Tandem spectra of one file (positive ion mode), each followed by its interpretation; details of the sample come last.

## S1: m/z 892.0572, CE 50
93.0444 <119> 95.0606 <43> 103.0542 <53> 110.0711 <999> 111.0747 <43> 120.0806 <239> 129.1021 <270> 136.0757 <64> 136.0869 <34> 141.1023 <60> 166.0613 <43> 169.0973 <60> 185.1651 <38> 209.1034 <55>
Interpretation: By mass alone: 169.0973 C8H13N2O2+, 141.1023 C7H13N2O+, 136.0757 C8H10NO+, 129.1021 C6H13N2O+, 120.0806 C8H10N+, 110.0711 C5H8N3+, 103.0542 C8H7+, 93.0444 C5H5N2+. Commonly read as 120.0806 (phenylalanine immonium), 110.0711 (histidine immonium), though other structures fit. No formula scored well. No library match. The spectrum may be mixed. It comes off at 16.3 min.

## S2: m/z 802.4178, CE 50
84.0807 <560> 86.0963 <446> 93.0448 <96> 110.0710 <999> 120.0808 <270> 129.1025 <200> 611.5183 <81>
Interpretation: By mass alone: 129.1025 C6H13N2O+, 120.0808 C8H10N+, 110.0710 C5H8N3+, 93.0448 C5H5N2+, 86.0963 C5H12N+, 84.0807 C5H10N+. Commonly read as 120.0808 (phenylalanine immonium), 110.0710 (histidine immonium), 86.0963 (leucine or isoleucine immonium), though other structures fit. No formula scored well. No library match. The spectrum may be mixed. It comes off at 16.3 min.

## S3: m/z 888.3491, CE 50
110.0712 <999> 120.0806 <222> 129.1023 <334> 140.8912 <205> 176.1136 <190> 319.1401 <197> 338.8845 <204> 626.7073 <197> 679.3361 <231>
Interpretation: By mass alone: 129.1023 C6H13N2O+, 120.0806 C8H10N+, 110.0712 C5H8N3+. Commonly read as 120.0806 (phenylalanine immonium), 110.0712 (histidine immonium), though other structures fit. No formula scored well. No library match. The spectrum may be mixed. It comes off at 16.3 min.

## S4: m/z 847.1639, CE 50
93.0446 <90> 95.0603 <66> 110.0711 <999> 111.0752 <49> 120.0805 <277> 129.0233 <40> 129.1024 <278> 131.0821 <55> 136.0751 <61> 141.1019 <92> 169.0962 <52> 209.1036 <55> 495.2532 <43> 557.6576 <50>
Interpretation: By mass alone: 141.1019 C7H13N2O+, 136.0751 C8H10NO+, 129.1024 C6H13N2O+, 120.0805 C8H10N+, 110.0711 C5H8N3+, 95.0603 C5H7N2+, 93.0446 C5H5N2+. Commonly read as 120.0805 (phenylalanine immonium), 110.0711 (histidine immonium), though other structures fit. No formula scored well. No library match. It comes off at 16.3 min.

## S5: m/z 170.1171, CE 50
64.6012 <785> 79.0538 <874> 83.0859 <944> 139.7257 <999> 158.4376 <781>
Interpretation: Ion formula C9H16NO2+; adduct and structure open. Much of the strong signal is not assigned to this ion. It comes off at 16.3 min.

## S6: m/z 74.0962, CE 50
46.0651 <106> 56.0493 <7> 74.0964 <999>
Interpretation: Ion formula C4H12N+; adduct and structure open. Class: Organonitrogen compounds. Possibly formed in the source. It comes off at 16.3 min.
Annotated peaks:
- m/z 74.0964 C4H12N+ (precursor)
- m/z 46.0651 C2H8N+ loss of C2H4

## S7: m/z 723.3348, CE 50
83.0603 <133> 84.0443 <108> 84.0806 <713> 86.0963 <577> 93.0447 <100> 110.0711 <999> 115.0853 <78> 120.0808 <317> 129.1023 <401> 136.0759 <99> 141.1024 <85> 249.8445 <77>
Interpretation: By mass alone: 141.1024 C7H13N2O+, 136.0759 C8H10NO+, 129.1023 C6H13N2O+, 120.0808 C8H10N+, 110.0711 C5H8N3+, 93.0447 C5H5N2+, 86.0963 C5H12N+, 84.0806 C5H10N+, 84.0443 C4H6NO+, 83.0603 C4H7N2+. Commonly read as 120.0808 (phenylalanine immonium), 110.0711 (histidine immonium), 86.0963 (leucine or isoleucine immonium), though other structures fit. No formula scored well. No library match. The spectrum may be mixed. It comes off at 16.3 min.

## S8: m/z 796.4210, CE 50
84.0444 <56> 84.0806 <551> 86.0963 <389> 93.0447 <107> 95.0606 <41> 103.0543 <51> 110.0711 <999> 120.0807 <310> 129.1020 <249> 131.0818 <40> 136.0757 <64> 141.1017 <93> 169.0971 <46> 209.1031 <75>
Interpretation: By mass alone: 141.1017 C7H13N2O+, 136.0757 C8H10NO+, 129.1020 C6H13N2O+, 120.0807 C8H10N+, 110.0711 C5H8N3+, 103.0543 C8H7+, 93.0447 C5H5N2+, 86.0963 C5H12N+, 84.0806 C5H10N+, 84.0444 C4H6NO+. Commonly read as 120.0807 (phenylalanine immonium), 110.0711 (histidine immonium), 86.0963 (leucine or isoleucine immonium), though other structures fit. No formula scored well. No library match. The spectrum may be mixed. It comes off at 16.3 min.

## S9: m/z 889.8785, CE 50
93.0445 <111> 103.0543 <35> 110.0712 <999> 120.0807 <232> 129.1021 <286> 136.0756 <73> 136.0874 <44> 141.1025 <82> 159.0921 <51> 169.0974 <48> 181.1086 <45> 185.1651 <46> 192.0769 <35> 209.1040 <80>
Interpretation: By mass alone: 141.1025 C7H13N2O+, 136.0756 C8H10NO+, 129.1021 C6H13N2O+, 120.0807 C8H10N+, 110.0712 C5H8N3+, 93.0445 C5H5N2+. Commonly read as 120.0807 (phenylalanine immonium), 110.0712 (histidine immonium), though other structures fit. No formula scored well. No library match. The spectrum may be mixed. It comes off at 16.3 min.

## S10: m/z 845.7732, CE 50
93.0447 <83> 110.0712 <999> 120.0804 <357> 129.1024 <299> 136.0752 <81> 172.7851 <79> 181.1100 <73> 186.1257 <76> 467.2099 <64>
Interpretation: By mass alone: 136.0752 C8H10NO+, 129.1024 C6H13N2O+, 120.0804 C8H10N+, 110.0712 C5H8N3+, 93.0447 C5H5N2+. Commonly read as 120.0804 (phenylalanine immonium), 110.0712 (histidine immonium), though other structures fit. No formula scored well. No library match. The spectrum may be mixed. It comes off at 16.3 min.

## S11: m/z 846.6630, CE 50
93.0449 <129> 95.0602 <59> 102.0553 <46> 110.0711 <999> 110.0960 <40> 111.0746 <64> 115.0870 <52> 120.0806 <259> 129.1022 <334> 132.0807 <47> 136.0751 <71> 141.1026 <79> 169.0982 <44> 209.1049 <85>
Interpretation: By mass alone: 141.1026 C7H13N2O+, 136.0751 C8H10NO+, 129.1022 C6H13N2O+, 120.0806 C8H10N+, 110.0711 C5H8N3+, 95.0602 C5H7N2+, 93.0449 C5H5N2+. Commonly read as 120.0806 (phenylalanine immonium), 110.0711 (histidine immonium), though other structures fit. No formula scored well. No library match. The spectrum may be mixed. It comes off at 16.3 min.

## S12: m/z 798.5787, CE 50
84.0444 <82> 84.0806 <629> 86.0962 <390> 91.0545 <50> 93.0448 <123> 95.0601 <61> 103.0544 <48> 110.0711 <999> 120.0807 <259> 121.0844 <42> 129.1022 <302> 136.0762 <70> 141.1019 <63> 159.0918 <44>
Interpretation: By mass alone: 141.1019 C7H13N2O+, 129.1022 C6H13N2O+, 120.0807 C8H10N+, 110.0711 C5H8N3+, 95.0601 C5H7N2+, 93.0448 C5H5N2+, 86.0962 C5H12N+, 84.0806 C5H10N+, 84.0444 C4H6NO+. Commonly read as 120.0807 (phenylalanine immonium), 110.0711 (histidine immonium), 86.0962 (leucine or isoleucine immonium), though other structures fit. No formula scored well. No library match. The spectrum may be mixed. It comes off at 16.3 min.

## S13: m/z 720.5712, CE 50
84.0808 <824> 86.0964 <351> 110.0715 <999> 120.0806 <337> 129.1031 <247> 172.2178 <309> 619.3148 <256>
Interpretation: By mass alone: 120.0806 C8H10N+, 110.0715 C5H8N3+, 86.0964 C5H12N+, 84.0808 C5H10N+. Commonly read as 120.0806 (phenylalanine immonium), 110.0715 (histidine immonium), 86.0964 (leucine or isoleucine immonium), though other structures fit. No formula scored well. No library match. The spectrum may be mixed. It comes off at 16.3 min.

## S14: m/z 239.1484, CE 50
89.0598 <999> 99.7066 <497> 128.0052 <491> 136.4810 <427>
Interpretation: Ion formula C10H23O6+; adduct and structure open. A better scan would help confirm this. It comes off at 16.3 min.

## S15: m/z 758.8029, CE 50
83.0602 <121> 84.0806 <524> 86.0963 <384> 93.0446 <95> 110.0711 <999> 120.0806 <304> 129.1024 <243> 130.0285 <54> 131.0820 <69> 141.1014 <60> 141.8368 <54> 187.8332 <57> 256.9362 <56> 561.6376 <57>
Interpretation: By mass alone: 129.1024 C6H13N2O+, 120.0806 C8H10N+, 110.0711 C5H8N3+, 93.0446 C5H5N2+, 86.0963 C5H12N+, 84.0806 C5H10N+, 83.0602 C4H7N2+. Commonly read as 120.0806 (phenylalanine immonium), 110.0711 (histidine immonium), 86.0963 (leucine or isoleucine immonium), though other structures fit. No formula scored well. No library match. The spectrum may be mixed. It comes off at 16.3 min.

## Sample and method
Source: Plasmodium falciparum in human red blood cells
Acquired on: Thermo Orbitrap Exploris 240
Time: 12 h
Health: infected
Strain: PfD7-GFP
Material: red blood cells
Dose: 41 µM
Sample: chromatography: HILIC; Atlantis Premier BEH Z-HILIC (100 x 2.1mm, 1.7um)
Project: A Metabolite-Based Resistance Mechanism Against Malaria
